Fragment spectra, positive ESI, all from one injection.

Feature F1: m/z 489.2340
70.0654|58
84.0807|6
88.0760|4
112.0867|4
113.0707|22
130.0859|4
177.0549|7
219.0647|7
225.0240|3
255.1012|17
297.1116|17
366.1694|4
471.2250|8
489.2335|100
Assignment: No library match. Ranked ion formulas (unconfirmed): C24H33N4O7+, score 0.52. Top candidate: [M+H]+ of C24H32N4O7. If C24H33N4O7+: main product ions: 471.2250 C24H31N4O6+, 366.1694 C22H24NO4+, 297.1116 C18H17O4+, 255.1012 C16H15O3+, 219.0647 C12H11O4+, 177.0549 C10H9O3+, 130.0859 C6H12NO2+, 113.0707 C5H9N2O+, 112.0867 C5H10N3+, 88.0760 C4H10NO+, 84.0807 C5H10N+, 70.0654 C4H8N+. Mass differences fit H2O to 471.2250. Eluted at 2.8 min.

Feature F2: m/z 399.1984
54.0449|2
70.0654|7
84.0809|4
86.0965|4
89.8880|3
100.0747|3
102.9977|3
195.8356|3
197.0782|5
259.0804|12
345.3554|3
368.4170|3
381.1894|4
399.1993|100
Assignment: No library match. No confident formula. By mass alone: 86.0965 C5H12N+, 84.0809 C5H10N+, 70.0654 C4H8N+. Often a marker: 86.0965 (leucine or isoleucine immonium), 84.0809 (lysine or pipecolate immonium), 70.0654 (proline immonium); isomers are possible. Eluted at 3.0 min.

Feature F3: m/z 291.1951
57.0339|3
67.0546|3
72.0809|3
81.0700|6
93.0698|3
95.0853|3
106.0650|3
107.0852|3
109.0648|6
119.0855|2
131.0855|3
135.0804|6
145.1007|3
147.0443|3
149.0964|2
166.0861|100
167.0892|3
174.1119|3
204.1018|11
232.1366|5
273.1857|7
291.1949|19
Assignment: Ion formula C18H27O3+; adduct and structure open. Some main peaks are unassigned, so the spectrum may be mixed. Eluted at 3.0 min.

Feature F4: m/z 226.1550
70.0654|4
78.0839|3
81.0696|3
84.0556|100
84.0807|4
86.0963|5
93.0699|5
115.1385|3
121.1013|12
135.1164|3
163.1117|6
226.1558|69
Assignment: Ion C11H20N3O2+, likely [M+H]+ of C11H19N3O2; structure open. This scan alone may not settle the call. Estimated probability 0.74. Eluted at 2.8 min.
Ranked candidates for C11H19N3O2 [M+H]+: CC(C)=CCCC(C(=O)O)C1CNC(N)=N1: 13% | CC1CCCC(C2CNC(N)=N2)C(=O)OC1: 3% | not listed: 84%
Peak formulas, by exact mass: 84.0556: C3H6N3+ | 84.0807: C5H10N+ | 86.0963: C5H12N+ | 93.0699: C7H9+ | 121.1013: C9H13+ | 226.1558: C11H20N3O2+ (precursor)

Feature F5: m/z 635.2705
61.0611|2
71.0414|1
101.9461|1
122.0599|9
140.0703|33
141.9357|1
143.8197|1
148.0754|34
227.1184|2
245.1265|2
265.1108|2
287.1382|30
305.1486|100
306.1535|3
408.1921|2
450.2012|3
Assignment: Best ion formula, uncertain: C31H41N2O12+. What was isolated is the M+2 isotope of that ion. Estimated probability 0.72. Eluted at 3.1 min.

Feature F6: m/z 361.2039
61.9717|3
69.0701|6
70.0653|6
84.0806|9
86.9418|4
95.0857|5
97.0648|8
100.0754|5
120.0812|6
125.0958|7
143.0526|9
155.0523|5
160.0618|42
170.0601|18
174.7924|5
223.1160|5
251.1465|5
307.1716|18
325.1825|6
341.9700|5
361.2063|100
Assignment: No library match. No confident formula. Mass differences fit 2 H2O to 325.1825, 3 H2O to 307.1716. By mass alone: 160.0618 C7H6N5+, 125.0958 C8H13O+, 120.0812 C8H10N+, 100.0754 C5H10NO+, 97.0648 C6H9O+, 95.0857 C7H11+, 84.0806 C5H10N+, 70.0653 C4H8N+, 69.0701 C5H9+. Often a marker: 120.0812 (phenylalanine immonium), 84.0806 (lysine or pipecolate immonium); isomers are possible. Eluted at 2.8 min.

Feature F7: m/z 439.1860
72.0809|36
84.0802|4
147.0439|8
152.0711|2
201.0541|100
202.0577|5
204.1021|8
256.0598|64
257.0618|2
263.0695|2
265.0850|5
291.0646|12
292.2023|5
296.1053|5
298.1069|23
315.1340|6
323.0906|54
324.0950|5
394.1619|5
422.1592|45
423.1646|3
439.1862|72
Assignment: Ion C24H27N2O6+, likely [M+H]+ of C24H26N2O6; structure open. Estimated probability 0.87. Eluted at 3.0 min.
Peak formulas, by exact mass: 72.0809: C4H10N+ | 147.0439: C9H7O2+ | 201.0541: C12H9O3+ | 204.1021: C12H14NO2+ | 256.0598: C14H10NO4+ | 265.0850: C17H13O3+ | 291.0646: C18H11O4+ | 298.1069: C17H16NO4+ | 315.1340: C17H19N2O4+ | 323.0906: C19H15O5+ | 422.1592: C24H24NO6+ (loss of NH3) | 439.1862: C24H27N2O6+ (precursor)

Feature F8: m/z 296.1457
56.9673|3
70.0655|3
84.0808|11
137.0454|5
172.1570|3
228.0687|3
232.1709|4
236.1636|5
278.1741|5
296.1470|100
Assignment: Best ion formula, uncertain: C19H22NS+. This scan alone may not settle the call. Eluted at 3.0 min.

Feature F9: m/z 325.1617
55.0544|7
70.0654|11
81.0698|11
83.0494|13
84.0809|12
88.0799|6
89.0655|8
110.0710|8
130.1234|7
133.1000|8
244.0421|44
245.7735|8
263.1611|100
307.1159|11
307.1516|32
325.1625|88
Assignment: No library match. No confident formula. Mass differences fit H2O to 307.1516. By mass alone: 110.0710 C5H8N3+, 84.0809 C5H10N+, 83.0494 C5H7O+, 81.0698 C6H9+, 70.0654 C4H8N+, 55.0544 C4H7+. Eluted at 3.0 min.

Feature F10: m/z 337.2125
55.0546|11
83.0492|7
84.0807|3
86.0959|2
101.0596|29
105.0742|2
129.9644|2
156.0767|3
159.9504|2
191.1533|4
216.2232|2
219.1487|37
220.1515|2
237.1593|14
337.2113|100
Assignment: Best ion formula, uncertain: C18H29N2O4+. This scan alone may not settle the call. Estimated probability 0.71. Eluted at 3.0 min.
Peak formulas, by exact mass: 55.0546: C4H7+ | 83.0492: C5H7O+ | 84.0807: C5H10N+ | 86.0959: C5H12N+ | 101.0596: C5H9O2+ | 191.1533: C12H19N2+ | 219.1487: C13H19N2O+ | 237.1593: C13H21N2O2+ | 337.2113: C18H29N2O4+ (precursor)

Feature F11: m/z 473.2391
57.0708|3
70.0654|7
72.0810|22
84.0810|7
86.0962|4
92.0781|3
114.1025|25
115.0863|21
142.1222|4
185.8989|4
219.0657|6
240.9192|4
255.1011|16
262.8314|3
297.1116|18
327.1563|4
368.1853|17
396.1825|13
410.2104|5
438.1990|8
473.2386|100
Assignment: Best ion formula, uncertain: C24H33N4O6+. This scan alone may not settle the call. Estimated probability 0.71. Eluted at 2.9 min.
Peak formulas, by exact mass: 57.0708: C4H9+ | 70.0654: C4H8N+ | 72.0810: C4H10N+ | 84.0810: C5H10N+ | 86.0962: C5H12N+ | 114.1025: C5H12N3+ | 115.0863: C5H11N2O+ | 142.1222: C8H16NO+ | 255.1011: C16H15O3+ | 297.1116: C18H17O4+ | 327.1563: C18H21N3O3+• | 368.1853: C22H26NO4+ | 473.2386: C24H33N4O6+ (precursor)

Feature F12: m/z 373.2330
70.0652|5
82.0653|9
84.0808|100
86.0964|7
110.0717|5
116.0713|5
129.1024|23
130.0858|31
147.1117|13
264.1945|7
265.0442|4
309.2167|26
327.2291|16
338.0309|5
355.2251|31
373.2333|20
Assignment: Ion C18H33N2O6+, likely [M+H]+ of C18H32N2O6; structure open. Likely class: Carboxylic acids and derivatives. Estimated probability 0.74. Eluted at 2.9 min.
Peak formulas, by exact mass: 70.0652: C4H8N+ | 82.0653: C5H8N+ | 84.0808: C5H10N+ | 86.0964: C5H12N+ | 116.0713: C5H10NO2+ | 129.1024: C6H13N2O+ | 130.0858: C6H12NO2+ | 147.1117: C6H15N2O2+ | 264.1945: C16H26NO2+ | 309.2167: C17H29N2O3+ (loss of CH2O2 + H2O) | 373.2333: C18H33N2O6+ (precursor)

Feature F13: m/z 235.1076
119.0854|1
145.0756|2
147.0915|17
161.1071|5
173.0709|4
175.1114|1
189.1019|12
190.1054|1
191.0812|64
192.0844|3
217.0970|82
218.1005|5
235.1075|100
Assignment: [M+H]+ of C12H14N2O3; best candidate, uncertain: 4-(2-hydroxyethyl)-6,7-dimethyl-1H-quinoxaline-2,3-dione, Cc1cc2[nH]c(=O)c(=O)n(CCO)c2cc1C. Estimated probability 0.56. Eluted at 2.9 min.
Ranked candidates for C12H14N2O3 [M+H]+: 4-(2-hydroxyethyl)-6,7-dimethyl-1H-quinoxaline-2,3-dione, Cc1cc2[nH]c(=O)c(=O)n(CCO)c2cc1C: 56% | not listed: 44%
Peak formulas, by exact mass: 147.0915: C9H11N2+ (loss of C3H4O3) | 161.1071: C10H13N2+ (loss of C2H2O3) | 173.0709: C10H9N2O+ (loss of C2H6O2) | 189.1019: C11H13N2O+ (loss of CH2O2) | 191.0812: C10H11N2O2+ (loss of C2H4O) | 217.0970: C12H13N2O2+ (loss of H2O) | 235.1075: C12H15N2O3+ (precursor)

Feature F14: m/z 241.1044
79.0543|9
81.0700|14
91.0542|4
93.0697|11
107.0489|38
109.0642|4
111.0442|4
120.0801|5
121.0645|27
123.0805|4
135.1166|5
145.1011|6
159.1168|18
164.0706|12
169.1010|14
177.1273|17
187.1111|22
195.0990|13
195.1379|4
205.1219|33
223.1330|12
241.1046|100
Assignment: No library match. No confident formula. Mass differences fit CH2O2 to 195.0990. By mass alone: 169.1010 C13H13+, 120.0801 C8H10N+, 91.0542 C7H7+, 81.0700 C6H9+, 79.0543 C6H7+. Eluted at 3.0 min.

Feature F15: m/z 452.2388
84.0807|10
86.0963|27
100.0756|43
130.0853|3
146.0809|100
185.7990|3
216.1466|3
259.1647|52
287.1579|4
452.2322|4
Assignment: Ion C22H34N3O7+, likely [M+H]+ of C22H33N3O7; structure open. Likely class: Carboxylic acids and derivatives. Estimated probability 0.89. Eluted at 3.0 min.
Peak formulas, by exact mass: 84.0807: C5H10N+ | 86.0963: C5H12N+ | 100.0756: C5H10NO+ | 146.0809: C6H12NO3+ | 259.1647: C12H23N2O4+

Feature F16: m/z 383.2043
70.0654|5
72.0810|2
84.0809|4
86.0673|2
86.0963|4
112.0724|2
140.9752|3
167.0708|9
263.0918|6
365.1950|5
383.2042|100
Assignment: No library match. Ranked ion formulas (unconfirmed): C14H32N4O6P+, score 0.18; C19H28N4NaO3+, score 0.09. Mass differences fit H2O to 365.1950. By mass alone: 167.0708 C9H11O3+, 86.0963 C5H12N+, 84.0809 C5H10N+, 72.0810 C4H10N+, 70.0654 C4H8N+. Often a marker: 86.0963 (leucine or isoleucine immonium), 84.0809 (lysine or pipecolate immonium), 70.0654 (proline immonium); isomers are possible. Eluted at 2.9 min.

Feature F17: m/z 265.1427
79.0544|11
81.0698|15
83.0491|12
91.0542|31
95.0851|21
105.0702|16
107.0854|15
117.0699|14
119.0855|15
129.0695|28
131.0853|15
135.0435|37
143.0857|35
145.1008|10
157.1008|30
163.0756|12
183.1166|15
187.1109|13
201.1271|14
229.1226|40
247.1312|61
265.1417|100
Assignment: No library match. No confident formula. Mass differences fit H2O to 247.1312, 2 H2O to 229.1226, CH2O2 + H2O to 201.1271, C6H10O4 to 119.0855. By mass alone: 157.1008 C12H13+, 145.1008 C11H13+, 143.0857 C11H11+, 131.0853 C10H11+, 129.0695 C10H9+, 119.0855 C9H11+, 117.0699 C9H9+, 107.0854 C8H11+, 105.0702 C8H9+, 95.0851 C7H11+, 91.0542 C7H7+, 83.0491 C5H7O+, 81.0698 C6H9+, 79.0544 C6H7+. Often a marker: 91.0542 (benzyl or tropylium); isomers are possible. Eluted at 3.0 min.

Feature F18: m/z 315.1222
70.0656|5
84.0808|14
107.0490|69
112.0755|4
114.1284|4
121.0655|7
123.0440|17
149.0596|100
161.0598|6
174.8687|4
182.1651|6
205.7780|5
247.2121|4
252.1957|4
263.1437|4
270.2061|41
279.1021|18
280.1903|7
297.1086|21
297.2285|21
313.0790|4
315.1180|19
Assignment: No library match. No confident formula. Mass differences fit 2 H2O to 279.1021. By mass alone: 123.0440 C7H7O2+, 107.0490 C7H7O+, 84.0808 C5H10N+, 70.0656 C4H8N+. Eluted at 3.0 min.

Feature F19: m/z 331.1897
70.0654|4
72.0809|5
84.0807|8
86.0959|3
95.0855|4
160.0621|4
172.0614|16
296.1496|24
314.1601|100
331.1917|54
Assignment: Ion formula C20H27O4+; adduct and structure open. This scan alone may not settle the call. Eluted at 2.9 min.

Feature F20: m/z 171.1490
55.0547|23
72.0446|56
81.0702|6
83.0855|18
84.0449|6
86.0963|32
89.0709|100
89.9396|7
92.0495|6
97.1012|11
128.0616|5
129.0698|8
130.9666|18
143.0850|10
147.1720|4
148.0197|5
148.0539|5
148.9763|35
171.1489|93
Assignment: [M+H]+ of C9H18N2O; best candidate, uncertain: 3-Cyclohexyl-1,1-dimethylurea, CN(C)C(=O)NC1CCCCC1. Estimated probability 0.55. Eluted at 3.1 min.
Ranked candidates for C9H18N2O [M+H]+: 3-Cyclohexyl-1,1-dimethylurea, CN(C)C(=O)NC1CCCCC1: 55% | not listed: 45%
Peak formulas, by exact mass: 55.0547: C4H7+ | 72.0446: C3H6NO+ (loss of C6H13N) | 81.0702: C6H9+ (loss of C3H10N2O) | 83.0855: C6H11+ (loss of C3H8N2O) | 84.0449: C4H6NO+ (loss of C5H13N) | 86.0963: C5H12N+ (loss of C4H7NO) | 89.0709: C3H9N2O+ (loss of C6H10) | 92.0495: C6H6N+ (loss of C3H13NO) | 97.1012: C7H13+ (loss of C2H6N2O) | 171.1489: C9H19N2O+ (precursor)

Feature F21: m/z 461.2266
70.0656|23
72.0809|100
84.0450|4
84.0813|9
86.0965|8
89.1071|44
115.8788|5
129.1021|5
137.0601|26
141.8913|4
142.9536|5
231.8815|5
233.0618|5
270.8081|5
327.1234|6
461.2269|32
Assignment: Best ion formula, uncertain: C24H33N2O7+. Another ion of the same compound would help confirm this. Estimated probability 0.52. Eluted at 3.0 min.
Peak formulas, by exact mass: 70.0656: C4H8N+ | 72.0809: C4H10N+ | 84.0450: C4H6NO+ | 84.0813: C5H10N+ | 86.0965: C5H12N+ | 89.1071: C4H13N2+ | 129.1021: C6H13N2O+ | 137.0601: C8H9O2+ | 327.1234: C19H19O5+ | 461.2269: C24H33N2O7+ (precursor)

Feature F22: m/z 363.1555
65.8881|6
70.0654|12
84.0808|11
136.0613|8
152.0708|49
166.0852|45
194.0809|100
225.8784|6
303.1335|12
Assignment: Ion C18H23N2O6+, likely [M+H]+ of C18H22N2O6; structure open. This scan alone may not settle the call. Estimated probability 0.88. Eluted at 2.9 min.
Peak formulas, by exact mass: 70.0654: C4H8N+ | 84.0808: C5H10N+ | 152.0708: C8H10NO2+ | 166.0852: C9H12NO2+ | 194.0809: C10H12NO3+ | 303.1335: C16H19N2O4+ (loss of C2H4O2)

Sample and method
Sample origin: Mus musculus
Instrument: Q Exactive
Sleep: sleep deprivation
Extract: methanol-water (1:1)
Time: post stress
Method: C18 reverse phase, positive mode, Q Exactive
Strain: C57BL/6N
Treatment: BBS (control)
Latitude and longitude as deposited: 42.06 N, 87.67 W
Material: stool
Title: ONR Primary - Stool
